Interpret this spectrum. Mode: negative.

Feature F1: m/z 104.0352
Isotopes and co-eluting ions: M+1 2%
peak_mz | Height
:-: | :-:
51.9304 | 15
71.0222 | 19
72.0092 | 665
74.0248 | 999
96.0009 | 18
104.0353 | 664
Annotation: [M-H]- of C3H7NO3; best candidate, uncertain: SERINE, NC(CO)C(=O)O. Elutes at 10.8 min. Collision energy 40.
Fragment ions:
72.0092: C2H2NO2- (CH4O lost)
74.0248: C2H4NO2- (CH2O lost)
104.0353: precursor
Candidates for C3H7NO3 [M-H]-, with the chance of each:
SERINE, NC(CO)C(=O)O (0.68)
2,3-dihydroxypropanamide, NC(=O)C(O)CO (0.08)
2-amino-2,3-dihydroxypropanal, NC(O)(C=O)CO (0.04)
2-nitrosopropane-1,3-diol, O=NC(CO)CO (0.04)
none of these (0.16)

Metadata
Organism: Mus musculus
Mass spectrometer: Thermo Q Exactive Orbitrap
Preparation in this study: T cells washed with saline, extracted in 80% methanol with three freeze-thaw cycles, overnight at -20 C; supernatant analysed by HILIC (XBridge Amide) LC-MS/MS on Q Exactive Orbitrap, polarity switching.
Material: T cells
Extract: 80% methanol
Sample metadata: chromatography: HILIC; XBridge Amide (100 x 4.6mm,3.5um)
